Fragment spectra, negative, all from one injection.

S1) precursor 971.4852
971.485 999 C48H75O20- precursor
809.433 219 C42H65O15-
583.364 137 C35H51O7-
487.342 131 C30H47O5-
601.374 54 C35H53O8-
139.002 35
765.433 33
747.433 27 C41H63O12-
157.013 15
242.861 11
569.348 10 C34H49O7-
825.424 8
439.320 7
303.072 7
242.892 6
321.082 6
515.338 6
529.353 5
791.424 5
851.448 5
What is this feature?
Tentatively CC1OC(OC2C(C(=O)O)OC(OC3C(O)CC4(C)C(CCC5(C)C4CC=C4C6CC(C)(C)CCC6(C(=O)OC6OC(CO)C(O)C(O)C6O)CCC45C)C3(C)CO)C(O)C2O)C(O)C(O)C1O or a related isomer (C48H76O20, [M-H]-). Likely class: Prenol lipids. Estimated probability 0.52.
Possible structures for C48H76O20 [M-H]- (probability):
  17% CC1OC(OC2C(O)C(OC3C(O)CC4(C)C(CCC5(C)C4CC=C4C6CC(C)(C)CCC6(C(=O)OC6OC(CO)C(O)C(O)C6O)CCC45C)C3(C)CO)OC(C(=O)O)C2O)C(O)C(O)C1O
  9% CC1OC(OC2C(C(=O)O)OC(OC3C(O)CC4(C)C(CCC5(C)C4CC=C4C6CC(C)(C)CCC6(C(=O)OC6OC(CO)C(O)C(O)C6O)CCC45C)C3(C)CO)C(O)C2O)C(O)C(O)C1O
  74% not listed

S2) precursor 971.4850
487.342 999 C30H47O5-
583.364 862 C35H51O7-
601.374 353 C35H53O8-
971.485 227 C48H75O20- precursor
809.433 201 C42H65O15-
439.321 127 C29H43O3-
139.002 108
455.316 87 C29H43O4-
469.332 70 C30H45O4-
515.338 59 C31H47O6-
467.316 58 C30H43O4-
569.348 53 C34H49O7-
619.384 46 C35H55O9-
157.013 42
529.353 40
485.327 40
543.331 28
437.306 24
What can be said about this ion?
Tentatively CC1OC(OC2C(C(=O)O)OC(OC3C(O)CC4(C)C(CCC5(C)C4CC=C4C6CC(C)(C)CCC6(C(=O)OC6OC(CO)C(O)C(O)C6O)CCC45C)C3(C)CO)C(O)C2O)C(O)C(O)C1O or a related isomer (C48H76O20, [M-H]-). Likely class: Prenol lipids. Estimated probability 0.52.
Possible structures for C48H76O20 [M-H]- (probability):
  17% CC1OC(OC2C(O)C(OC3C(O)CC4(C)C(CCC5(C)C4CC=C4C6CC(C)(C)CCC6(C(=O)OC6OC(CO)C(O)C(O)C6O)CCC45C)C3(C)CO)OC(C(=O)O)C2O)C(O)C(O)C1O
  9% CC1OC(OC2C(C(=O)O)OC(OC3C(O)CC4(C)C(CCC5(C)C4CC=C4C6CC(C)(C)CCC6(C(=O)OC6OC(CO)C(O)C(O)C6O)CCC45C)C3(C)CO)C(O)C2O)C(O)C(O)C1O
  74% not listed

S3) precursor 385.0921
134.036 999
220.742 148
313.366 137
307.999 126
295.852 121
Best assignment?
Ion formula C20H17O8-; adduct and structure open. This scan alone may not settle the call. Some main peaks are unassigned, so the spectrum may be mixed.

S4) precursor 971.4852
487.342 999 C30H47O5-
583.364 843 C35H51O7-
601.374 341 C35H53O8-
971.485 208 C48H75O20- precursor
809.433 187 C42H65O15-
439.321 126 C29H43O3-
139.002 104
455.316 92 C29H43O4-
469.332 69 C30H45O4-
515.337 59 C31H47O6-
467.316 56 C30H43O4-
569.347 54 C34H49O7-
619.385 43 C35H55O9-
485.328 43 C30H45O5-
157.013 41
529.354 37
543.332 30
437.305 24
Which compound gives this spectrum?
Tentatively CC1OC(OC2C(C(=O)O)OC(OC3C(O)CC4(C)C(CCC5(C)C4CC=C4C6CC(C)(C)CCC6(C(=O)OC6OC(CO)C(O)C(O)C6O)CCC45C)C3(C)CO)C(O)C2O)C(O)C(O)C1O or a related isomer (C48H76O20, [M-H]-). Likely class: Prenol lipids. Estimated probability 0.52.
Possible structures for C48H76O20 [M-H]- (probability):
  17% CC1OC(OC2C(O)C(OC3C(O)CC4(C)C(CCC5(C)C4CC=C4C6CC(C)(C)CCC6(C(=O)OC6OC(CO)C(O)C(O)C6O)CCC45C)C3(C)CO)OC(C(=O)O)C2O)C(O)C(O)C1O
  9% CC1OC(OC2C(C(=O)O)OC(OC3C(O)CC4(C)C(CCC5(C)C4CC=C4C6CC(C)(C)CCC6(C(=O)OC6OC(CO)C(O)C(O)C6O)CCC45C)C3(C)CO)C(O)C2O)C(O)C(O)C1O
  74% not listed

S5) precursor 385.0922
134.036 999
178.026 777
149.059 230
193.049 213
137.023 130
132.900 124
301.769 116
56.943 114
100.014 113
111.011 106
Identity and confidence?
C20H17O8-; most likely C20H18O8 as [M-H]-. No structure assigned. Some main peaks are unassigned, so the spectrum may be mixed.

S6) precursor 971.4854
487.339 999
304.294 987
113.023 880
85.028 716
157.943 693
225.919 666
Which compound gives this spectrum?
Tentative composition C48H75O20-.

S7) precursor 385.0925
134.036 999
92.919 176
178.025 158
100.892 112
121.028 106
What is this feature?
Ion formula C20H17O8-; adduct and structure open. This scan alone may not settle the call.

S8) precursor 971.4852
487.342 999 C30H47O5-
583.364 843 C35H51O7-
601.374 339 C35H53O8-
971.485 216 C48H75O20- precursor
809.432 202 C42H65O15-
439.322 128 C29H43O3-
139.002 103
455.316 85 C29H43O4-
469.332 71 C30H45O4-
515.337 56 C31H47O6-
467.316 56 C30H43O4-
569.349 50 C34H49O7-
619.384 47 C35H55O9-
485.327 39
157.013 37
529.352 35
543.330 30
437.305 26
Identity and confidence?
Tentatively CC1OC(OC2C(C(=O)O)OC(OC3C(O)CC4(C)C(CCC5(C)C4CC=C4C6CC(C)(C)CCC6(C(=O)OC6OC(CO)C(O)C(O)C6O)CCC45C)C3(C)CO)C(O)C2O)C(O)C(O)C1O or a related isomer (C48H76O20, [M-H]-). Likely class: Prenol lipids. Estimated probability 0.52.
Possible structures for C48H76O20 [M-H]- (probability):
  17% CC1OC(OC2C(O)C(OC3C(O)CC4(C)C(CCC5(C)C4CC=C4C6CC(C)(C)CCC6(C(=O)OC6OC(CO)C(O)C(O)C6O)CCC45C)C3(C)CO)OC(C(=O)O)C2O)C(O)C(O)C1O
  9% CC1OC(OC2C(C(=O)O)OC(OC3C(O)CC4(C)C(CCC5(C)C4CC=C4C6CC(C)(C)CCC6(C(=O)OC6OC(CO)C(O)C(O)C6O)CCC45C)C3(C)CO)C(O)C2O)C(O)C(O)C1O
  74% not listed

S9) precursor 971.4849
487.342 999 C30H47O5-
439.321 538 C29H43O3-
469.332 308 C30H45O4-
437.305 206 C29H41O3-
455.316 180 C29H43O4-
467.316 152 C30H43O4-
601.375 147 C35H53O8-
583.365 132 C35H51O7-
393.317 128 C28H41O-
391.300 116 C28H39O-
425.305 102 C28H41O3-
515.337 98 C31H47O6-
529.354 86
409.311 66 C28H41O2-
453.340 60
485.326 46 C30H45O5-
139.002 46
619.385 38
379.300 37
421.310 28
409.265 26
What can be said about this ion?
Tentatively CC1OC(OC2C(C(=O)O)OC(OC3C(O)CC4(C)C(CCC5(C)C4CC=C4C6CC(C)(C)CCC6(C(=O)OC6OC(CO)C(O)C(O)C6O)CCC45C)C3(C)CO)C(O)C2O)C(O)C(O)C1O or a related isomer (C48H76O20, [M-H]-). Likely class: Prenol lipids. Estimated probability 0.52.

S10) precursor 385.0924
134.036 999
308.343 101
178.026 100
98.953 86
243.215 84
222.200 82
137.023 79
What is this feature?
Tentative composition C20H17O8-. Some main peaks are unassigned, so the spectrum may be mixed.

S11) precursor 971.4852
487.342 999 C30H47O5-
439.321 599 C29H43O3-
469.332 326 C30H45O4-
437.306 237 C29H41O3-
455.316 183 C29H43O4-
583.364 161 C35H51O7-
467.317 157 C30H43O4-
391.300 133 C28H39O-
601.376 125 C35H53O8-
425.306 120 C28H41O3-
393.316 114 C28H41O-
515.339 111 C31H47O6-
529.353 75
453.341 64
409.313 57
139.002 51
485.323 50
379.300 40 C27H39O-
409.269 40
619.382 35
449.306 21
555.373 21
Which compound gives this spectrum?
Tentatively CC1OC(OC2C(C(=O)O)OC(OC3C(O)CC4(C)C(CCC5(C)C4CC=C4C6CC(C)(C)CCC6(C(=O)OC6OC(CO)C(O)C(O)C6O)CCC45C)C3(C)CO)C(O)C2O)C(O)C(O)C1O or a related isomer (C48H76O20, [M-H]-). Likely class: Prenol lipids. Estimated probability 0.52.

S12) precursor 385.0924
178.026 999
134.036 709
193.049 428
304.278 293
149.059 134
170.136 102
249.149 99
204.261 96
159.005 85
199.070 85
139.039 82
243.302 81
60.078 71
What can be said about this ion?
C20H17O8-; most likely C20H18O8 as [M-H]-. No structure assigned.

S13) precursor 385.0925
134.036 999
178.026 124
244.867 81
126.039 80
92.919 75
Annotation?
Tentative composition C20H17O8-.

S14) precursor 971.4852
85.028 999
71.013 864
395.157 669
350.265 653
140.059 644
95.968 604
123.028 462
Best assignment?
Tentative composition C48H75O20-.

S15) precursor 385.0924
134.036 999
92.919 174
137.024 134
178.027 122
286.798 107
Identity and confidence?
Tentative composition C20H17O8-. Some main peaks are unassigned, so the spectrum may be mixed.
